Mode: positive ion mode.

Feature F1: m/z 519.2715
299.124/100 <C16H20NaO4+>
356.195/50 <C20H29NaO4+•>
519.271/42 <C30H40NaO6+ (precursor)>
190.096/31
357.203/14 <C20H30NaO4+>
193.879/4
416.226/4
427.201/4
483.111/4
468.857/4
176.806/4
297.288/4
85.937/4
280.953/4
245.083/3
475.200/3
113.924/3
412.958/3
138.861/3
142.825/3
104.987/3
343.107/3
219.111/3
168.796/3
234.057/3
197.029/3
72.886/3
64.988/3
Interpretation: Ion C30H40NaO6+, likely [M+Na]+ of C30H40O6; structure open. Estimated probability 0.84. Eluted at 589 s.

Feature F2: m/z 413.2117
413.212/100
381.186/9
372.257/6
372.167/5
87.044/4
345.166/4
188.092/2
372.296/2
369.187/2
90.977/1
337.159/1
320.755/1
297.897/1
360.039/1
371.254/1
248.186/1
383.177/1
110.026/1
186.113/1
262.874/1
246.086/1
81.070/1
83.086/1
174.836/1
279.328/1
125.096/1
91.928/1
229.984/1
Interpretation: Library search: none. Formula: undetermined. Neutral losses: CH4O to 381.186. By mass alone: 87.044 C4H7O2+, 83.086 C6H11+, 81.070 C6H9+. Eluted at 627 s.

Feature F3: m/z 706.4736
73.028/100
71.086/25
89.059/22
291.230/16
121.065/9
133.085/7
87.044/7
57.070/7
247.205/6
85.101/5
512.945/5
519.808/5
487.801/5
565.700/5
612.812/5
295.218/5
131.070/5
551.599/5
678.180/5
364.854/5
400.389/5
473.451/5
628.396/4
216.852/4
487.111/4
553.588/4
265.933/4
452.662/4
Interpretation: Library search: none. Ranked ion formulas (unconfirmed): C36H68NO12+ (68% of fragment height). By mass alone: 89.059 C4H9O2+, 87.044 C4H7O2+, 85.101 C6H13+, 73.028 C3H5O2+, 71.086 C5H11+, 57.070 C4H9+. Eluted at 597 s.

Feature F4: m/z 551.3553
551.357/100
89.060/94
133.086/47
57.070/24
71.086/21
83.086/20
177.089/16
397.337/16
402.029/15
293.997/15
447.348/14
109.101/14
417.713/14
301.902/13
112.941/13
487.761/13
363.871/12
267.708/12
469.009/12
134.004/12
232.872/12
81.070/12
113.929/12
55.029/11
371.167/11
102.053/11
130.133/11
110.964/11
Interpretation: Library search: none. Formula: undetermined. By mass alone: 130.133 C6H16N3+, 109.101 C8H13+, 89.060 C4H9O2+, 83.086 C6H11+, 81.070 C6H9+, 71.086 C5H11+, 57.070 C4H9+, 55.029 C2H3N2+. Eluted at 638 s.

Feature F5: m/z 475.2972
307.109/100 <C16H20O4P+>
363.173/84 <C20H28O4P+>
251.047/75 <C12H12O4P+>
57.070/12 <C4H9+>
475.304/2
Interpretation: Tentatively bis(2,4-ditert-butylphenyl) hydrogen phosphate, CC(C)(C)c1ccc(OP(=O)(O)Oc2ccc(C(C)(C)C)cc2C(C)(C)C)c(C(C)(C)C)c1 (C28H43O4P, [M+H]+). Estimated probability 0.57. Eluted at 618 s.
Chance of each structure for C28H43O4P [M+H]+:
bis(2,4-ditert-butylphenyl) hydrogen phosphate, CC(C)(C)c1ccc(OP(=O)(O)Oc2ccc(C(C)(C)C)cc2C(C)(C)C)c(C(C)(C)C)c1: 0.57
something else: 0.43

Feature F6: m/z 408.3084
408.309/100 <C22H43NNaO4+ (precursor)>
278.173/14 <C14H25NNaO3+>
236.162/12 <C12H23NNaO2+>
250.178/9 <C13H25NNaO2+>
81.019/9 <CH5O4+>
292.188/8 <C15H27NNaO3+>
390.298/8 <C22H41NNaO3+ loss of H2O>
266.173/6 <C13H25NNaO3+>
280.188/6 <C14H27NNaO3+>
94.026/2 <C3H5NNaO+>
348.251/2 <C19H35NNaO3+ loss of C3H8O>
178.120/2 <C9H17NNaO+>
262.178/2 <C14H25NNaO2+>
57.070/2 <C4H9+>
150.089/1 <C7H13NNaO+>
193.876/1
164.105/1 <C8H15NNaO+>
222.147/1 <C11H21NNaO2+>
320.219/1 <C17H31NNaO3+ loss of C5H12O>
304.069/1
93.943/1
109.949/1
122.058/1 <C5H9NNaO+>
95.086/1 <C7H11+>
89.060/1
173.061/1
276.193/1 <C15H27NNaO2+>
116.996/1
Interpretation: Ion C22H43NNaO4+, likely [M+Na]+ of C22H43NO4; structure open. Estimated probability 0.85. Eluted at 630 s.

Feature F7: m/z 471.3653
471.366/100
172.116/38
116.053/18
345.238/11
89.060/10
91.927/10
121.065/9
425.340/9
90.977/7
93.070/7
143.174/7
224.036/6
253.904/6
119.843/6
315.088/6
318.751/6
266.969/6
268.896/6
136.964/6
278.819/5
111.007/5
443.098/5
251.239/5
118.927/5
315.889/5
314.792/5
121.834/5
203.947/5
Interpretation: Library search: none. Formula: undetermined. By mass alone: 93.070 C7H9+, 89.060 C4H9O2+. Eluted at 635 s.

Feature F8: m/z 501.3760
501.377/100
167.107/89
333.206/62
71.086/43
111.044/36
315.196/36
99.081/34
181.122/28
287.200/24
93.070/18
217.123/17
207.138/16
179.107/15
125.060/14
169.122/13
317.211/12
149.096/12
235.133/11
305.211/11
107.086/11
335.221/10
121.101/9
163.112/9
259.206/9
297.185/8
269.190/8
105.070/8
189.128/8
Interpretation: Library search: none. Formula: undetermined. By mass alone: 149.096 C10H13O+, 121.101 C9H13+, 107.086 C8H11+, 105.070 C8H9+, 93.070 C7H9+, 71.086 C5H11+. Eluted at 619 s.

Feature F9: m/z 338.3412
97.101/100 <C7H13+>
83.086/94 <C6H11+>
69.070/91 <C5H9+>
338.341/81 <C22H44NO+ (precursor)>
95.085/62 <C7H11+>
81.070/61 <C6H9+>
111.117/55 <C8H15+>
57.070/54 <C4H9+>
135.117/52 <C10H15+>
149.133/51 <C11H17+>
109.101/46 <C8H13+>
71.086/46 <C5H11+>
114.091/39 <C6H12NO+>
303.304/37 <C22H39+ loss of H2O + NH3>
121.101/36 <C9H13+>
100.076/33 <C5H10NO+>
85.101/30 <C6H13+>
163.148/30 <C12H19+>
321.315/30 <C22H41O+ loss of NH3>
107.085/27 <C8H11+>
128.107/27 <C7H14NO+>
123.117/27 <C9H15+>
97.065/25 <C6H9O+>
111.080/21 <C7H11O+>
93.070/19 <C7H9+>
125.096/19 <C8H13O+>
86.060/19 <C4H8NO+>
139.112/18 <C9H15O+>
Interpretation: Ion C22H44NO+, likely [M+H]+ of C22H43NO; structure open. Likely class: Fatty Acyls. Estimated probability 0.95. Eluted at 617 s.

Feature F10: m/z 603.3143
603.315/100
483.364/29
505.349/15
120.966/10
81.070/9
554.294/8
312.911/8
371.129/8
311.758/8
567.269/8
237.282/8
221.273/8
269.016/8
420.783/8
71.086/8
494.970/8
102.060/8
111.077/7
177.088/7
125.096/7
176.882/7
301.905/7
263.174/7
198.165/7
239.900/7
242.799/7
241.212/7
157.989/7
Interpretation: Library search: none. Formula: undetermined. By mass alone: 81.070 C6H9+, 71.086 C5H11+. Eluted at 605 s.

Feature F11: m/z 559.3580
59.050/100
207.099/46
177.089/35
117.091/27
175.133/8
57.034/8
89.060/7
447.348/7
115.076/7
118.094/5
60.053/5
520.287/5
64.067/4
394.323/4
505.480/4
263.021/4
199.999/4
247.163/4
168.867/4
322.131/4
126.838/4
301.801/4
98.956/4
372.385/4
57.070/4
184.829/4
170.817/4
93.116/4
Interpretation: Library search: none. Formula: undetermined. By mass alone: 89.060 C4H9O2+, 59.050 C3H7O+, 57.034 C3H5O+. Eluted at 636 s.

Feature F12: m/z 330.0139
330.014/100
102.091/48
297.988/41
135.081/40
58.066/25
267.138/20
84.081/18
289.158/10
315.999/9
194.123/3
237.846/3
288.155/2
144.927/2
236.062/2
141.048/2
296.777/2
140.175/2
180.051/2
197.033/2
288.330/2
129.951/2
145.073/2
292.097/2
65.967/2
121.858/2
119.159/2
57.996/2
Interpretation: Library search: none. Formula: undetermined. Neutral losses: CH4O to 297.988. By mass alone: 84.081 C5H10N+, 58.066 C3H8N+. Eluted at 630 s.

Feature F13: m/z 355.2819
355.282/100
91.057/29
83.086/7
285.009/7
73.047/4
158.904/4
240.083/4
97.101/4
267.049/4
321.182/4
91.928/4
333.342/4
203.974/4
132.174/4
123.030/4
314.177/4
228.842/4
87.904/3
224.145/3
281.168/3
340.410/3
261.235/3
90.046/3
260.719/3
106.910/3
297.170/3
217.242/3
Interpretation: Ion formula probably C21H39O4+. This spectrum alone may not be enough to confirm it. Eluted at 610 s.

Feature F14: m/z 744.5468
73.029/100 <C3H5O2+>
89.060/53 <C4H9O2+>
71.086/24 <C5H11+>
57.070/24 <C4H9+>
133.086/23 <C6H13O3+>
655.461/8 <C33H67O12+ loss of C4H11NO>
669.506/8
506.723/7
248.279/7
540.934/7
345.171/6 <C20H25O5+>
468.960/6
272.743/6
177.112/6 <C8H17O4+>
327.696/6
365.140/6
324.350/6
537.804/6
270.279/6 <C17H36NO+>
254.786/6
132.121/6
105.070/6 <C8H9+>
143.017/6
284.089/6
197.807/5
340.968/5
470.868/5
87.044/5 <C4H7O2+>
Interpretation: Ion C37H78NO13+, likely [M+NH4]+ of C37H74O13; structure open. Estimated probability 0.83. Eluted at 626 s.

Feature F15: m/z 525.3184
357.204/100
525.319/62 <C30H46NaO6+ (precursor)>
252.876/31
525.310/9
226.115/9
459.768/8
185.920/8
271.844/8
312.291/7
164.869/7
508.417/7
507.308/7 <C30H44NaO5+ loss of H2O>
446.770/7
269.066/7
139.155/7
219.252/7
236.864/7
427.094/7
313.779/7
188.109/7
444.211/7
275.782/7
242.068/7
388.990/7
360.204/6
315.125/6
222.002/6
262.178/6
Interpretation: Ion C30H46NaO6+, likely [M+Na]+ of C30H46O6; structure open. Estimated probability 0.79. Eluted at 622 s.

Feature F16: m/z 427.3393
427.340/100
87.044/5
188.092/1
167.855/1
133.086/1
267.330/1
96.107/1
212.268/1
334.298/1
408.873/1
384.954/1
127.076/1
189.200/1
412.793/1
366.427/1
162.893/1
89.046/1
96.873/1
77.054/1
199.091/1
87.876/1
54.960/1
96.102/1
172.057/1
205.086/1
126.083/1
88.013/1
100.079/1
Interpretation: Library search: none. Formula: undetermined. By mass alone: 127.076 C7H11O2+, 87.044 C4H7O2+. Eluted at 633 s.

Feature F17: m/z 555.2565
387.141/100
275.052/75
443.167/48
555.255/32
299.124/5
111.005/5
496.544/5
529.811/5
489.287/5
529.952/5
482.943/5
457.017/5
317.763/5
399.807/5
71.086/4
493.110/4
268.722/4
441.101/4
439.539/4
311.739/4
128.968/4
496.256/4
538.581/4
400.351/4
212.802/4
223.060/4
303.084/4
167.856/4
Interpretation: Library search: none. Ranked ion formulas (unconfirmed): C29H40NaO9+ (52% of fragment height). Eluted at 564 s.

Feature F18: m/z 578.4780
578.478/100 <C35H64NO5+ (precursor)>
560.467/33 <C35H62NO4+ loss of H2O>
123.117/24 <C9H15+>
191.179/23 <C14H23+>
109.101/22 <C8H13+>
163.148/20 <C12H19+>
95.085/11 <C7H11+>
60.045/9 <C2H6NO+>
137.132/8 <C10H17+>
81.070/8 <C6H9+>
132.065/8 <C5H10NO3+>
542.456/8 <C35H60NO3+ loss of 2 H2O>
149.132/7 <C11H17+>
332.258/7 <C21H34NO2+>
135.117/7 <C10H15+>
91.927/7
248.206/7
165.017/6
443.898/5
428.700/5
325.994/5
494.277/5
311.827/5
486.823/5
126.068/5
128.070/5 <C6H10NO2+>
485.760/5
537.305/5
Interpretation: Tentatively CC1(C)CCCC2(C)C1CCC1(C)C2CCC2C3(C)CCC(C(CO)CC(O)C(O)C(O)C(O)CN)C3CCC21C or a related isomer (C35H63NO5, [M+H]+). Estimated probability 0.50. Eluted at 608 s.

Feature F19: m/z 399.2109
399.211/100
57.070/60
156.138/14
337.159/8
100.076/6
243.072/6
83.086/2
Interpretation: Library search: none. Ranked ion formulas (unconfirmed): C19H31N2O7+ (77% of fragment height). By mass alone: 57.070 C4H9+. Eluted at 623 s.

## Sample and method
Organism or sample type: Methanobacterium
Mass spectrometer: Q-Exactive
This injection: treatment: unlabelled; genotype: wild type; method: Q-Exactive, MS2 high resolution
Study: Methanobacter - Natural Product screen
